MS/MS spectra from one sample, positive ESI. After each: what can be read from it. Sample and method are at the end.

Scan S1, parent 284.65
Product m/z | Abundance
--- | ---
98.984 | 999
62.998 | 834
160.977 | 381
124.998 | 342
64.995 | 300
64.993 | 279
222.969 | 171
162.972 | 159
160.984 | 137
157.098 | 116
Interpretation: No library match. Formula: undetermined. tR 546 s.

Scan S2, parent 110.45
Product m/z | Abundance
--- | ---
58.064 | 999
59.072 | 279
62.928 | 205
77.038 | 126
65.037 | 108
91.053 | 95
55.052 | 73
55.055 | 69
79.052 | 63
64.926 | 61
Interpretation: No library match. Formula: undetermined. tR 546 s.

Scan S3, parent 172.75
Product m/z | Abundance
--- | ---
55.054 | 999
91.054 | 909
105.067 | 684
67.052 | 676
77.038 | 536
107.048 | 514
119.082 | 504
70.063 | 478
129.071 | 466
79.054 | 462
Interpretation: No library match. Formula: undetermined. tR 547 s.

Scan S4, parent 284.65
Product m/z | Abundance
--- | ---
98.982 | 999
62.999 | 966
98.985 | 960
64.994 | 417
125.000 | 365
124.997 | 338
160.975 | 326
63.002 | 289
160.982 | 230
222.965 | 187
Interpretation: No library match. Formula: undetermined. tR 547 s.

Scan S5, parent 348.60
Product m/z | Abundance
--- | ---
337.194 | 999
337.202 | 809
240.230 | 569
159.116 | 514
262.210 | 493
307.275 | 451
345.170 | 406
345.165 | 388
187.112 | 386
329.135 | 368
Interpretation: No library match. Formula: undetermined. tR 547 s.

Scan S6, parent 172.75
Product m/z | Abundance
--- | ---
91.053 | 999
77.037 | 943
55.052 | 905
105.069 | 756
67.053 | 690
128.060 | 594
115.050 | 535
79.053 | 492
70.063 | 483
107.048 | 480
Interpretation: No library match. Formula: undetermined. tR 547 s.

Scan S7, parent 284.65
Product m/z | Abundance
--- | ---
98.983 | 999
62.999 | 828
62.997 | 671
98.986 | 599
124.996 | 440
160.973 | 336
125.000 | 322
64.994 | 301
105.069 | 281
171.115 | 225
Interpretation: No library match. Formula: undetermined. tR 547 s.

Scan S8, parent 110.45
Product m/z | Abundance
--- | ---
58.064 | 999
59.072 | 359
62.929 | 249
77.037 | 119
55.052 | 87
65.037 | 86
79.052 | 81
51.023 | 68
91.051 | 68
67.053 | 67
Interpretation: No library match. Formula: undetermined. tR 548 s.

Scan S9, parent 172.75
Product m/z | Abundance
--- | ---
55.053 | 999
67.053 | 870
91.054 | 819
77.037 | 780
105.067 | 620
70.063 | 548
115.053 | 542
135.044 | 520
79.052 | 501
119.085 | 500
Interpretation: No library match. Formula: undetermined. tR 548 s.

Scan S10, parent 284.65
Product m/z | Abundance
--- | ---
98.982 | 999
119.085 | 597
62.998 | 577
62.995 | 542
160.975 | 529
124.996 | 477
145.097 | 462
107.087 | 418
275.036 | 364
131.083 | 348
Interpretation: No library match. Formula: undetermined. tR 548 s.

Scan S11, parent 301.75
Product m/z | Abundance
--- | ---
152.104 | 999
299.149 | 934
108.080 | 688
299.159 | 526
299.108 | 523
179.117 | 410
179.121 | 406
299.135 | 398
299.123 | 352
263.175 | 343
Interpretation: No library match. Formula: undetermined. tR 548 s.

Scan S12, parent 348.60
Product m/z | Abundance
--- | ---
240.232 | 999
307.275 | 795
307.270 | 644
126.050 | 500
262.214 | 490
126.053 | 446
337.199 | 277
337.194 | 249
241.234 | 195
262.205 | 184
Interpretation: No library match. Formula: undetermined. tR 548 s.

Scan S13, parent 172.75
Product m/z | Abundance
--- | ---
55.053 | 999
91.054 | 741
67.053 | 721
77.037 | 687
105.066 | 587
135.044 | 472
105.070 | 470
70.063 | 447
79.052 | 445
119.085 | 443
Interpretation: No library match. Formula: undetermined. tR 549 s.

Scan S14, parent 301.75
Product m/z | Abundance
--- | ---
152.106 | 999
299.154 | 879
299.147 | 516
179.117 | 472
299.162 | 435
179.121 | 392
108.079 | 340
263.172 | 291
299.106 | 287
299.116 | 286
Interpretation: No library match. Formula: undetermined. tR 549 s.

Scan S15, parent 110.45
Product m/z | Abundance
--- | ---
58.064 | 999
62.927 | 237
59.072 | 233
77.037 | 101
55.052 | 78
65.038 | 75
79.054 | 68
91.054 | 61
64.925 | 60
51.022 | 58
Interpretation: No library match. Formula: undetermined. tR 549 s.

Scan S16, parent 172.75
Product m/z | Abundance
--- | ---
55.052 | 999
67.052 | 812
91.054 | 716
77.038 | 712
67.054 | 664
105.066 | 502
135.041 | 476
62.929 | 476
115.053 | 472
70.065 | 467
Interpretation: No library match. Formula: undetermined. tR 549 s.

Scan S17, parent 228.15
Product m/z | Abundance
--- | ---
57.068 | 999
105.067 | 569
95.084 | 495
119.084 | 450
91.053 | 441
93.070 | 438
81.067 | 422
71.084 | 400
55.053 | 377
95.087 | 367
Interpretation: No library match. Formula: undetermined. Low-mass fragments fit 93.070 C7H9+. tR 549 s.

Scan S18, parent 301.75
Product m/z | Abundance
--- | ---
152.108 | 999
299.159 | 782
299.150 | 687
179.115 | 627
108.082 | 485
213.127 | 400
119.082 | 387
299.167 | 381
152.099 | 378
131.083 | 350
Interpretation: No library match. Formula: undetermined. tR 549 s.

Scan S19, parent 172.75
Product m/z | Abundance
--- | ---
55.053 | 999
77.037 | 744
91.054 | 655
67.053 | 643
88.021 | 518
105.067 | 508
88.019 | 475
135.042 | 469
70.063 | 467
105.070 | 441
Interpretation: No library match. Formula: undetermined. tR 550 s.

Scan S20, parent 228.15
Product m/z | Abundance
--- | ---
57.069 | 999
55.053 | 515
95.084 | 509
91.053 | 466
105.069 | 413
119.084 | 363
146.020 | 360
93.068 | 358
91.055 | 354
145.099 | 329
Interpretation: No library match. Formula: undetermined. tR 550 s.

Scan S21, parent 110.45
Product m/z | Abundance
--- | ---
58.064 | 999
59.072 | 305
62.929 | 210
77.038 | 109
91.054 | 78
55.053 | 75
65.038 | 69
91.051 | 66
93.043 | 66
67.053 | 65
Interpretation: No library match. Formula: undetermined. tR 551 s.

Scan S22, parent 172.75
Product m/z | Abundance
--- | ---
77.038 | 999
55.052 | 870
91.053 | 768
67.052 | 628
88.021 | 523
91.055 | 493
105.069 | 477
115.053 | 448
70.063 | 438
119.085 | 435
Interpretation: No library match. Formula: undetermined. tR 551 s.

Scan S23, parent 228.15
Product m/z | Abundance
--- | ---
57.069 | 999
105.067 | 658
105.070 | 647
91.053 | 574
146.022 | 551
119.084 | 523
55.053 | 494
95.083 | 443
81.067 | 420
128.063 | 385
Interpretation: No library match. Formula: undetermined. Low-mass fragments fit 105.070 C8H9+. tR 551 s.

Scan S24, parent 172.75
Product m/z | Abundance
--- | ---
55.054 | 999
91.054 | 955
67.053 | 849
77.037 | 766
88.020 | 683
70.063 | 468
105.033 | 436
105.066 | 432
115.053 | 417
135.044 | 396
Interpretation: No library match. Formula: undetermined. tR 551 s.

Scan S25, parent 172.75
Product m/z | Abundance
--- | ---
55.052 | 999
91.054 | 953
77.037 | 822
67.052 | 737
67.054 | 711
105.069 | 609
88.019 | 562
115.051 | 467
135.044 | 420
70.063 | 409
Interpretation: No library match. Formula: undetermined. tR 552 s.

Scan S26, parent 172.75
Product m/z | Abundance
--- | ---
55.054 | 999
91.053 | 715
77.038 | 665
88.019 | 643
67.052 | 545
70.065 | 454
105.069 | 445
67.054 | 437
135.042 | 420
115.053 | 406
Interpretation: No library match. Formula: undetermined. tR 553 s.

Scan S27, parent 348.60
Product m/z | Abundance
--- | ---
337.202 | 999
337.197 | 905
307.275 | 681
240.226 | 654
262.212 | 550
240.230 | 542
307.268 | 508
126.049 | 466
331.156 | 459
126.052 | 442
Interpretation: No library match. Formula: undetermined. tR 553 s.

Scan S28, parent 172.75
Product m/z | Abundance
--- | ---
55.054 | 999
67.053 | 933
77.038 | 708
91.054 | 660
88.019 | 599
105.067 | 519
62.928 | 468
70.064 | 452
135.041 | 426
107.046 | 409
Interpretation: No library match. Formula: undetermined. tR 553 s.

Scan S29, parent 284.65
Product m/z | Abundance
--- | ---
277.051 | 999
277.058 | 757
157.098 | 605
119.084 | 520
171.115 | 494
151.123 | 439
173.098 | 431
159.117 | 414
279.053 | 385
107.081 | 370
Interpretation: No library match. Formula: undetermined. tR 554 s.

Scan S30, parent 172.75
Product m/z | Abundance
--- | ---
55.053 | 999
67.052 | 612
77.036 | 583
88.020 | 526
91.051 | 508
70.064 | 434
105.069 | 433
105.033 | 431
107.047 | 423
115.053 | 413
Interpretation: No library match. Formula: undetermined. tR 554 s.

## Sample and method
Study organism: Water
Study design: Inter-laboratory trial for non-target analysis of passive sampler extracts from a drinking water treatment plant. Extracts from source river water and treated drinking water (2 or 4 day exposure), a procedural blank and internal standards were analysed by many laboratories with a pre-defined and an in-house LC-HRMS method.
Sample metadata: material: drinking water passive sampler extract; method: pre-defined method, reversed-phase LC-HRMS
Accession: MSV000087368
